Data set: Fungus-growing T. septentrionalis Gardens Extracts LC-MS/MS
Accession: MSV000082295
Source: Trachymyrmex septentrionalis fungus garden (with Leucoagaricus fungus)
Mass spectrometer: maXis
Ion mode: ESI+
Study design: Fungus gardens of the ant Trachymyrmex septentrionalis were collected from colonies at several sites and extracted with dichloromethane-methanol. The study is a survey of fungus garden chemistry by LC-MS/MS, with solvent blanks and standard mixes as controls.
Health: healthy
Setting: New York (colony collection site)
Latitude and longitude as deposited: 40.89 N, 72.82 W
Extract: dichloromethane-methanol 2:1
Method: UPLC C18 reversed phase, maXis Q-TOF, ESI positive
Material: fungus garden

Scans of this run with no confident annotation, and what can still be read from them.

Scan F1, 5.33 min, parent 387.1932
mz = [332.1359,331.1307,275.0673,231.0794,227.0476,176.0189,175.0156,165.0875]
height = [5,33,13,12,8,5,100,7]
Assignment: Main product ions: 331.1307 C15H24O6P+, 275.0673 C11H16O6P+, 231.0794 C10H16O4P+, 227.0476 C10H12O4P+, 175.0156 C6H8O4P+. Tentative composition C19H32O6P+.
Chance of each structure for C19H31O6P [M+H]+: CC(C)(C)c1ccc(OP2(=O)OCC(CO)(CO)CO2)c(C(C)(C)C)c1 (in silico), p=18% | something else, p=82%

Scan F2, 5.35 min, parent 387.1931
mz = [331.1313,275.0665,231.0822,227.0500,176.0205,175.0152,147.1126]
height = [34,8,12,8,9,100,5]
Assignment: [M+H]+ of C21H26N2O5; a weak lead is C#CCCCCC(=O)NC(=O)CC(NC(=O)CCc1ccc(C)cc1)C(=O)O or something close to it. A better scan would help confirm this.
Chance of each structure for C21H26N2O5 [M+H]+: C#CCCCCC(=O)NC(=O)CC(NC(=O)CCc1ccc(C)cc1)C(=O)O, p=31% | something else, p=69%

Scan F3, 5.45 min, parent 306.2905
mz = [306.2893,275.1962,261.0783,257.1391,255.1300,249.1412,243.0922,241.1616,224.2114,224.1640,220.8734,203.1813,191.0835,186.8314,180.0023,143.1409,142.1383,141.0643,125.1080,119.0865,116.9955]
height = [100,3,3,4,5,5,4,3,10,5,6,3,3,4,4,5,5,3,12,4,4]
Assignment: Likely 1,2,3-tricyclohexylguanidine, C1CCC(N=C(NC2CCCCC2)NC2CCCCC2)CC1 (C19H35N3, [M+H]+).

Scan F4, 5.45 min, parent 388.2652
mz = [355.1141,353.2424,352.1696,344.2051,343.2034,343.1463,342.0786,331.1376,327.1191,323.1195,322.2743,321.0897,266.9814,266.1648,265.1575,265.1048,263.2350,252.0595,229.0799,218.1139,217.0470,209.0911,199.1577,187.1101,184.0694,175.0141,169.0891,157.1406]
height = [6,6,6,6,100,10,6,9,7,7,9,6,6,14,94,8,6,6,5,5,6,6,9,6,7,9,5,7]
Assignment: Tentative composition C27H34NO+. A better scan would help confirm this.

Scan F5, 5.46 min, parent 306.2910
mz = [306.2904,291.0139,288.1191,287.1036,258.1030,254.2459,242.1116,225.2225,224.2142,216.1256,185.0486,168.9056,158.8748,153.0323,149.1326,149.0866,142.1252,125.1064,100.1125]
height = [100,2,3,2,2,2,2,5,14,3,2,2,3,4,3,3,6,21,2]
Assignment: Likely 1,2,3-tricyclohexylguanidine, C1CCC(N=C(NC2CCCCC2)NC2CCCCC2)CC1 (C19H35N3, [M+H]+).

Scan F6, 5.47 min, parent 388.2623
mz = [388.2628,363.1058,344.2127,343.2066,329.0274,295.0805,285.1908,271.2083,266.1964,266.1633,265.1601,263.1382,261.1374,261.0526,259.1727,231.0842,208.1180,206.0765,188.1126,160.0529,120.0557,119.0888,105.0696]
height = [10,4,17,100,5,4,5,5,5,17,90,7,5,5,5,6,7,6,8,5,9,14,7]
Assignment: Candidate ion formulas, none certain: C19H38N3O3S+ (score 0.09, explains 65%). Precursor loses C2H7N to 343.2066. By mass alone: 105.0696 C8H9+.

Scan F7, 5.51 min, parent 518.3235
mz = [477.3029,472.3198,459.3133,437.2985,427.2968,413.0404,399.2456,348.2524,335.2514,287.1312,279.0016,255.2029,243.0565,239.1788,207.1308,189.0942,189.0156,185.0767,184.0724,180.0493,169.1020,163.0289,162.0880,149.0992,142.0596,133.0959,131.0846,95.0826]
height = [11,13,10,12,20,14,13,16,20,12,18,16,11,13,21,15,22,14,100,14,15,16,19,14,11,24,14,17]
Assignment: Likely formula C26H48NO7P ([M+H]+, ion C26H49NO7P+). Likely class: Glycerophospholipids.

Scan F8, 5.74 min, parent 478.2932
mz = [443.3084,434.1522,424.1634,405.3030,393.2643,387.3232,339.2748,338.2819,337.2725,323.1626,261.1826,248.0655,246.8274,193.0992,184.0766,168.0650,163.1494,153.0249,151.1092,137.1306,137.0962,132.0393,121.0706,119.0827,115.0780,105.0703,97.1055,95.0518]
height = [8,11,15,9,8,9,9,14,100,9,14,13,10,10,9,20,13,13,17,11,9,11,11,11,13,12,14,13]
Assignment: Assigned ions: 338.2819 C17H41NO3P+, 337.2725 C21H37O3+, 193.0992 C8H18O3P+, 168.0650 C8H10NO3+, 163.1494 C12H19+, 105.0703 C8H9+. Tentative composition C23H45NO7P+.

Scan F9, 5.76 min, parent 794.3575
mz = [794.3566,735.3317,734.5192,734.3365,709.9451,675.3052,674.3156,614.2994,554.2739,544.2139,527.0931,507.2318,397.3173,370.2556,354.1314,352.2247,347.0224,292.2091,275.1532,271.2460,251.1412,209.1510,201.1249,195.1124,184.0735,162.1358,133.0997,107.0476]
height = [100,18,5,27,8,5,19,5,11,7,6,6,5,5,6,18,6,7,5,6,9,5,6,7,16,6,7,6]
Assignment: Precursor loses C2H4O2 to 734.3365, C6H12O6 to 614.2994.

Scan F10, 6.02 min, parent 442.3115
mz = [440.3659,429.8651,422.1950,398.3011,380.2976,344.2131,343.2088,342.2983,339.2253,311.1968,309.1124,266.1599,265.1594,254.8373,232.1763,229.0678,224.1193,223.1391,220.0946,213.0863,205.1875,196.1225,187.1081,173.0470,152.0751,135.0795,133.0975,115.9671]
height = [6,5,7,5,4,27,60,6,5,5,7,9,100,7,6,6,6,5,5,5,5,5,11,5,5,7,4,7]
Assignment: Tentative composition C31H40NO+. A better scan would help confirm this.

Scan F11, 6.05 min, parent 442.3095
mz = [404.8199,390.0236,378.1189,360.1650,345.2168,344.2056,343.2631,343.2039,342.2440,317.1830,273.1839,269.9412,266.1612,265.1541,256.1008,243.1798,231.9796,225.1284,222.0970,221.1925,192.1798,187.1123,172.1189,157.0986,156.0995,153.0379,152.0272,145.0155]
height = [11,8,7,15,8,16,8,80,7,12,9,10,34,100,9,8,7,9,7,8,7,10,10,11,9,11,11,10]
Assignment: Tentative composition C31H40NO+. A better scan would help confirm this. Much of the strong signal is not assigned to this ion.

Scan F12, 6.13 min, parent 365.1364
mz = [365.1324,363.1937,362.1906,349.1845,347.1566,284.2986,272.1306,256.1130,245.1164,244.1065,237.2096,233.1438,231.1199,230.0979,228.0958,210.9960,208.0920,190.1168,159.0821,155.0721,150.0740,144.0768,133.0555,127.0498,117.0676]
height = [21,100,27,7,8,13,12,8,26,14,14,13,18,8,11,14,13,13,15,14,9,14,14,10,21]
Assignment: Tentative composition C20H22NaO5+. This ion alone may not settle the call. Much of the strong signal is not assigned to this ion.

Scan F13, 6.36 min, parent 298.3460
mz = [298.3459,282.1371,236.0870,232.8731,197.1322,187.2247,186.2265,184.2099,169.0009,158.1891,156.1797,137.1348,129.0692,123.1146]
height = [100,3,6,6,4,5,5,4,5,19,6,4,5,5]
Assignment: Tentative composition C20H44N+.

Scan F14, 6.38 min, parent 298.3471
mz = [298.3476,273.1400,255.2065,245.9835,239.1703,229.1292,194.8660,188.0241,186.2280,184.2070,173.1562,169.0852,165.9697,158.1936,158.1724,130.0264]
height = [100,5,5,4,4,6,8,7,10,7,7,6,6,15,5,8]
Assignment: Tentative composition C20H44N+.

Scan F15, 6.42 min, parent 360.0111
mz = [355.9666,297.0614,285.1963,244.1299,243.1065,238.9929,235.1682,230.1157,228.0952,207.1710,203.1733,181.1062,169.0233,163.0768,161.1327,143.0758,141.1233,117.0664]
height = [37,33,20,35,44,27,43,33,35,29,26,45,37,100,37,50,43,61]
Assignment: By mass alone: 169.0233 C6H5N2O4+.

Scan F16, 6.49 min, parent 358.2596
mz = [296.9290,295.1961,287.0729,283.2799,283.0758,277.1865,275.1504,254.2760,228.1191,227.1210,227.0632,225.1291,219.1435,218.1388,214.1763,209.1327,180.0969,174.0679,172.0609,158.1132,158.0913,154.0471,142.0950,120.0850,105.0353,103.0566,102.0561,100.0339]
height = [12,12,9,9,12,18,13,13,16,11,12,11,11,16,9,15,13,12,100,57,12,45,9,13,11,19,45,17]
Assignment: Tentative composition C19H36NO5+. A better scan would help confirm this. Much of the strong signal is not assigned to this ion.

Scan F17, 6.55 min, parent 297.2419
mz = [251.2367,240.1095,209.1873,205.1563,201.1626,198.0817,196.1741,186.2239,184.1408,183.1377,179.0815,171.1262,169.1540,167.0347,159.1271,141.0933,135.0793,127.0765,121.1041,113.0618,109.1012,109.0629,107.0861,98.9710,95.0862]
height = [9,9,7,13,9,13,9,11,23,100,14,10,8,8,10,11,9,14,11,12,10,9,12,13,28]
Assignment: Assigned ions: 183.1377 C11H19O2+, 95.0862 C7H11+. Likely formula C18H32O3 ([M+H]+, ion C18H33O3+).

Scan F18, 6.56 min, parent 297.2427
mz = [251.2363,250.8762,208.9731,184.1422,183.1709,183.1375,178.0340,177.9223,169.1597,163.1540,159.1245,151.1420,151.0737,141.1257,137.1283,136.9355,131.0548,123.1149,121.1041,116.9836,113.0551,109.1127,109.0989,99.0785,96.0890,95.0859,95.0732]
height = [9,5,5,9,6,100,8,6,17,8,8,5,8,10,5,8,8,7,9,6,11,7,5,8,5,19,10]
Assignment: Peaks explained: 183.1375 C11H19O2+, 169.1597 C11H21O+, 95.0859 C7H11+. Likely formula C18H32O3 ([M+H]+, ion C18H33O3+).

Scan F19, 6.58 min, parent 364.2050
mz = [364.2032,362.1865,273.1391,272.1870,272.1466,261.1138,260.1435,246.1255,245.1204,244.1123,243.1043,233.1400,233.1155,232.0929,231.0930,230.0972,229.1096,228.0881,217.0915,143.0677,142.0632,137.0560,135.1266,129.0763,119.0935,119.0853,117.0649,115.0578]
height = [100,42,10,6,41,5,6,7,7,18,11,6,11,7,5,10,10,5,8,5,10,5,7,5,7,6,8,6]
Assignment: By mass alone: 119.0853 C9H11+, 117.0649 C4H9N2O2+.
